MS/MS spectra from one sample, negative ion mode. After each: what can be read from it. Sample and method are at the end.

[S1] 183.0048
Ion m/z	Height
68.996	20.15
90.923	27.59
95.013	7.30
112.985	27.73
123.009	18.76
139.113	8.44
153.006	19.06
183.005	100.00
Likely formula C6H4N2O5 ([M-H]-, ion C6H3N2O5-). The spectrum may be mixed. Retention time: 1333 s. Energy setting: 40.

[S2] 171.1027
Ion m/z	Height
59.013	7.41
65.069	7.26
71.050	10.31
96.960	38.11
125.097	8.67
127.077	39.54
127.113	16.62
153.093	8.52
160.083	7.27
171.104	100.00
Ion formula probably C9H15O3-. Confidence 0.90. The spectrum may be mixed. Retention time: 1327 s. Energy setting: 40.
Fragment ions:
  171.104 precursor
  153.093 C9H13O2-
  127.113 C8H15O-
  127.077 C7H11O2-
  125.097 C8H13O-
  71.050 C4H7O-
  59.013 C2H3O2-

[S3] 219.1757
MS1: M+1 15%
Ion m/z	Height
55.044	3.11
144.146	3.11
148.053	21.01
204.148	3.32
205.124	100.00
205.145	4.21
Ion formula probably C15H23O-. Much of the strong signal is not assigned to this ion. Retention time: 1334 s. Energy setting: 40.

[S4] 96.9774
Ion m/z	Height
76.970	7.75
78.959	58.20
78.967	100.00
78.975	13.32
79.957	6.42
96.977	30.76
Likely inorganic or metal-containing ion. Confidence 0.80. The spectrum may be mixed. Retention time: 1335 s. Energy setting: 40.

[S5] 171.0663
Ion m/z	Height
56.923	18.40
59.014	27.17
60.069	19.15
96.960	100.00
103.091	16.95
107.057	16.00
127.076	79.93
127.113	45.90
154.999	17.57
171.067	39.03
The ion is C8H11O4-. The spectrum may be mixed. Retention time: 1338 s. Energy setting: 40.

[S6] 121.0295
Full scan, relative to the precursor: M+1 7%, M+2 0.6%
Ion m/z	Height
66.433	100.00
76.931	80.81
The ion is C7H5O2-. Possibly formed in the source. Much of the strong signal is not assigned to this ion. Retention time: 1342 s. Energy setting: 40.

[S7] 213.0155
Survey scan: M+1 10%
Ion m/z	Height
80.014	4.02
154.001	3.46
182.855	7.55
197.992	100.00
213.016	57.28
Likely formula C7H6N2O6 ([M-H]-, ion C7H5N2O6-). Class: Phenols. Confidence 0.86. Retention time: 1329 s. Energy setting: 40.
Fragment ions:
  213.016 precursor
  80.014 C4H2NO-

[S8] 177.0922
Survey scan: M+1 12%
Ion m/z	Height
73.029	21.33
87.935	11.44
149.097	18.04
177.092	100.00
Likely formula C11H14O2 ([M-H]-, ion C11H13O2-). Confidence 0.88. Retention time: 1335 s. Energy setting: 40.
Candidates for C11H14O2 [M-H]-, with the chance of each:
  2-Phenethyl propionate, CCC(=O)OCCc1ccccc1 0.14
  other 0.86
Fragment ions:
  177.092 precursor
  149.097 C10H13O-
  73.029 C3H5O2-

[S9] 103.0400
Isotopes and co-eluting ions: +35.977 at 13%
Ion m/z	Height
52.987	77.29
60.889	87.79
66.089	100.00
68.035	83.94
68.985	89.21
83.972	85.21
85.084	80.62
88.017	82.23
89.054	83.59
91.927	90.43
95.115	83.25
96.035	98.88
The ion is C4H7O3-. A better scan would help confirm this. Much of the strong signal is not assigned to this ion. Retention time: 1341 s. Energy setting: 40.

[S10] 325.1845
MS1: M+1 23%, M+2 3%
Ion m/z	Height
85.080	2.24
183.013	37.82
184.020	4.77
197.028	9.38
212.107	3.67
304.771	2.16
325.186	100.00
Tentatively 4-dodecan-6-ylbenzenesulfonic acid, CCCCCCC(CCCCC)c1ccc(S(=O)(=O)O)cc1 or a related isomer (C18H30O3S, [M-H]-). Class: Benzene and substituted derivatives. Confidence 0.52. Retention time: 1329 s. Energy setting: 40.
Candidates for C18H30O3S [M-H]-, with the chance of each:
  4-dodecan-3-ylbenzenesulfonic acid, CCCCCCCCCC(CC)c1ccc(S(=O)(=O)O)cc1 0.30
  4-dodecan-2-ylbenzenesulfonic acid, CCCCCCCCCCC(C)c1ccc(S(=O)(=O)O)cc1 0.09
  4-dodecan-6-ylbenzenesulfonic acid, CCCCCCC(CCCCC)c1ccc(S(=O)(=O)O)cc1 0.03
  4-(4,6,8-trimethylnonan-3-yl)benzenesulfonic acid, CCC(c1ccc(S(=O)(=O)O)cc1)C(C)CC(C)CC(C)C 0.03
  other 0.55
Fragment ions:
  325.186 precursor
  197.028 C9H9O3S-
  184.020 C8H8O3S-•
  183.013 C8H7O3S-

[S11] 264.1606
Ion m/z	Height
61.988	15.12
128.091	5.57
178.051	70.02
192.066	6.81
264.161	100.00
Ion formula probably C15H22NO3-. Confidence 0.68. Retention time: 1332 s. Energy setting: 40.
Fragment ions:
  264.161 precursor
  192.066 C10H10NO3-
  178.051 C9H8NO3-

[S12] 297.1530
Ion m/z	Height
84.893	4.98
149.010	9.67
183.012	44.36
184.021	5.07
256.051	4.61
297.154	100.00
The ion is C16H25O3S-. Class: Benzene and substituted derivatives. A better scan would help confirm this. Confidence 0.95. The spectrum may be mixed. Retention time: 1343 s. Energy setting: 40.
Fragment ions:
  297.154 precursor
  184.021 C8H8O3S-•
  183.012 C8H7O3S-

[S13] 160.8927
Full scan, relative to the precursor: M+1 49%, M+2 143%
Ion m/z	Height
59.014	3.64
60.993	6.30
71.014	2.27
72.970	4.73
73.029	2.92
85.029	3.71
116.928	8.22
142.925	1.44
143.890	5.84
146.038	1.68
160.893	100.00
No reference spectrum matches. Formula: undetermined. Retention time: 1338 s. Energy setting: 40.

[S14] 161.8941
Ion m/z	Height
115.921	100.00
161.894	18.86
Likely inorganic or metal-containing ion. Confidence 0.80. The spectrum may be mixed. Retention time: 1340 s. Energy setting: 40.

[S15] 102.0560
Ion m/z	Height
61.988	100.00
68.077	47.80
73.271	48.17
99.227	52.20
The ion is C4H8NO2-. A better scan would help confirm this. Much of the strong signal is not assigned to this ion. Retention time: 1328 s. Energy setting: 40.

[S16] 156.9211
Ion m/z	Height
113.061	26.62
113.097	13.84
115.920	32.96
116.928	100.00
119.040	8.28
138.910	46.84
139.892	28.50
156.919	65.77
Likely inorganic or metal-containing ion. Confidence 0.80. The spectrum may be mixed. Retention time: 1334 s. Energy setting: 40.

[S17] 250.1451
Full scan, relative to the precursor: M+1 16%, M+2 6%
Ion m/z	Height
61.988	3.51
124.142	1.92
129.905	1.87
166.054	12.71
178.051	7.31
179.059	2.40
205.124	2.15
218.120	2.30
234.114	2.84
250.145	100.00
Ion formula probably C14H20NO3-. Confidence 0.83. Retention time: 1329 s. Energy setting: 40.
Fragment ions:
  250.145 precursor
  234.114 C13H16NO3-
  218.120 C13H16NO2-
  205.124 C13H17O2-
  179.059 C9H9NO3-•
  178.051 C9H8NO3-

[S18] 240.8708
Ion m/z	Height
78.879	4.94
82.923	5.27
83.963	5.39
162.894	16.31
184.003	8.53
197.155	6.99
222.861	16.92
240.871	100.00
Likely inorganic or metal-containing ion. Confidence 0.80. The spectrum may be mixed. Retention time: 1341 s. Energy setting: 40.

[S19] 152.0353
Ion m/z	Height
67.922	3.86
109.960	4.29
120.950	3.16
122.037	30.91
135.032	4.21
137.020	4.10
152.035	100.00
The ion is C7H6NO3-. A better scan would help confirm this. Retention time: 1337 s. Energy setting: 40.

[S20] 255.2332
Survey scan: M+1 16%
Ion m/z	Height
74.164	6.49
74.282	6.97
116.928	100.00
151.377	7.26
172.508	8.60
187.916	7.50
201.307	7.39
Ion formula probably C16H31O2-. A better scan would help confirm this. Much of the strong signal is not assigned to this ion. Retention time: 1327 s. Energy setting: 40.

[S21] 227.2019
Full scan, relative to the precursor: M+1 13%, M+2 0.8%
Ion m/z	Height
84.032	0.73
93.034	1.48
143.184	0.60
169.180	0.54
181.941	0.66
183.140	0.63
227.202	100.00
Ion formula probably C14H27O2-. Retention time: 1330 s. Energy setting: 40.

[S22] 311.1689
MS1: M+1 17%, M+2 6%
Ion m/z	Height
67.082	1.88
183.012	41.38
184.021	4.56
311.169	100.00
Likely C11-LAS, CCCCCCC(CCCC)c1ccc(S(=O)(=O)O)cc1 or a close isomer (C17H28O3S, [M-H]-). Class: Benzene and substituted derivatives. Confidence 0.77. Retention time: 1330 s. Energy setting: 40.
Candidates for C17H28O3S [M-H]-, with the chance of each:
  4-undecan-3-ylbenzenesulfonic acid, CCCCCCCCC(CC)c1ccc(S(=O)(=O)O)cc1 0.30
  C11-LAS, CCCCCCC(CCCC)c1ccc(S(=O)(=O)O)cc1 0.08
  4-undecylbenzenesulfonic acid, CCCCCCCCCCCc1ccc(S(=O)(=O)O)cc1 0.06
  other 0.56
Fragment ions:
  311.169 precursor
  184.021 C8H8O3S-•
  183.012 C8H7O3S-

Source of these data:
Mass spectrometer: Thermo Q Exactive HF-X Orbitrap
Method: negative ion data-dependent MS/MS
Run type: pooled QC
Sample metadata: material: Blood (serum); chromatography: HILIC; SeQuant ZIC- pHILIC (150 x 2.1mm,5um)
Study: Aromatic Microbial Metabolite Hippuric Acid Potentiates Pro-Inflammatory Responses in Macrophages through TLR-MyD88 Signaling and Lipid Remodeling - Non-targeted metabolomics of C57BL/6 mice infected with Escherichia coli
